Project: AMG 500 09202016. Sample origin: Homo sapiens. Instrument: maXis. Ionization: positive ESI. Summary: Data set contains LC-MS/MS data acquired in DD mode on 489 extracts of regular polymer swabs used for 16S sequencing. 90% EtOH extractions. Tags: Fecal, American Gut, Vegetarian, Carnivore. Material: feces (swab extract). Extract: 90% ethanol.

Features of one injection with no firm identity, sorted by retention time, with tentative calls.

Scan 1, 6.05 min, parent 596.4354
596.436 15
457.280 2
269.246 6 C17H33O2+
255.234 6
227.201 2
172.142 12
171.137 100 C10H19O2+
143.106 2
133.087 2
89.061 2
-> Tentatively CCCCCCCC(=O)OCCOCCOCCOCCOCCOCCOCCOC(=O)CCCCCCC (C30H58O10, [M+NH4]+). (p = 0.51).
Candidates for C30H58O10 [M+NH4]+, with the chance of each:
CCCCCCCC(=O)OCCOCCOCCOCCOCCOCCOCCOC(=O)CCCCCCC 0.51
CCCCCCCCCC(=O)OCCOCCOCCOCCOCCOCCOCCOC(=O)CCCCC 0.22
CCCCCCCC(=O)OCCOCCOCCOCCOCCOCCOCCOC(=O)C(CC)CCCC 0.04
other 0.23

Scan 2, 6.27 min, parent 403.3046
401.386 2
401.348 2
401.260 2
400.776 2
255.234 3
172.141 17
171.137 100 C10H19O2+
157.100 2
127.112 2
109.063 1
-> [M+H]+ of C22H42O6; a weak lead is Triethylene glycol bis(2-ethylhexanoate), CCCCC(CC)C(=O)OCCOCCOCCOC(=O)C(CC)CCCC or something close to it. This scan alone may not settle the call. (p = 0.59).
Candidates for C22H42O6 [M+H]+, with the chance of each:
Triethylene glycol bis(2-ethylhexanoate), CCCCC(CC)C(=O)OCCOCCOCCOC(=O)C(CC)CCCC 0.45
CCCCC(CC)C(=O)OC(C)OCCOC(C)OC(=O)C(CC)CCCC 0.04
CCCC(CCC)C(=O)OCCOCCOCCOC(=O)C(CCC)CCC (in silico) 0.03
other 0.48

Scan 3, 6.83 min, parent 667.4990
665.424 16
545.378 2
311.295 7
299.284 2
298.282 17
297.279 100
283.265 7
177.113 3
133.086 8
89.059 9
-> By mass alone: 133.086 C6H13O3+, 89.059 C4H9O2+. No formula scored well. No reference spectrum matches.

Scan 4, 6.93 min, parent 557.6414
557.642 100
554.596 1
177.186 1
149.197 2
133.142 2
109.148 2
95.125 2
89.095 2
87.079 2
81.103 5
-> By mass alone: 89.095 C5H13O+. No formula scored well. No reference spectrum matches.

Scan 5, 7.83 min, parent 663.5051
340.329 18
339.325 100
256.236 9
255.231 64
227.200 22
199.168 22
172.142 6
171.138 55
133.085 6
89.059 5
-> Candidate ion formulas, none certain: C36H71O10+ 0.52. Top candidate: [M+H]+ of C36H70O10. Assuming C36H71O10+: fragment formulas: 339.325 C22H43O2+, 255.231 C16H31O2+, 227.200 C14H27O2+, 199.168 C12H23O2+, 171.138 C10H19O2+. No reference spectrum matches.

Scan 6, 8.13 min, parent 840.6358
840.643 10 C44H90NO13+ precursor
359.278 2
284.267 2
283.263 11 C18H35O2+
255.232 5 C16H31O2+
229.207 2
228.204 14
227.200 100 C14H27O2+
199.169 4 C12H23O2+
171.138 12 C10H19O2+
-> [M+NH4]+ of C44H86O13; a weak lead is CCCCCCCCCCCC(=O)OCCOCCOCCOCCOCCOCCOCCOCCOCCOCCOC(=O)CCCCCCCCCCC or something close to it. (p = 0.51).
Candidates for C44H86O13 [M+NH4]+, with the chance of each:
CCCCCCCCCCCC(=O)OCCOCCOCCOCCOCCOCCOCCOCCOCCOCCOC(=O)CCCCCCCCCCC 0.39
CCCCCCCCCCCCCC(=O)OCCOCCOCCOCCOCCOCCOCCOCCOCCOCCOC(=O)CCCCCCCCC (in silico) 0.07
other 0.54

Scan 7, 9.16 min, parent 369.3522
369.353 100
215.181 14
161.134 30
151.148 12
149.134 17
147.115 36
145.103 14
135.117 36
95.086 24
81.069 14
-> By mass alone: 151.148 C11H19+, 135.117 C10H15+, 95.086 C7H11+, 81.069 C6H9+. No formula scored well. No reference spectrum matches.

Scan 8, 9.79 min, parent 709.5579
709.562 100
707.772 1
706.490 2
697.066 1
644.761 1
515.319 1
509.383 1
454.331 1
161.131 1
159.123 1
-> Ion formula probably C42H77O8+. This scan alone may not settle the call.

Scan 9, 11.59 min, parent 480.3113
438.740 7
438.098 8
357.433 10
340.299 31
339.288 100 C21H39O3+
251.036 9
164.067 7
102.057 8
98.982 9
83.025 8
-> Ion formula probably C23H47NO7P+. This scan alone may not settle the call. (p = 0.84)

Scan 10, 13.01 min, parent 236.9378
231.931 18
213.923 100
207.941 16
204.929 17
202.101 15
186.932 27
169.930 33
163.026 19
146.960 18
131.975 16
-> Likely inorganic or metal-containing ion. This scan alone may not settle the call. (p = 0.76)
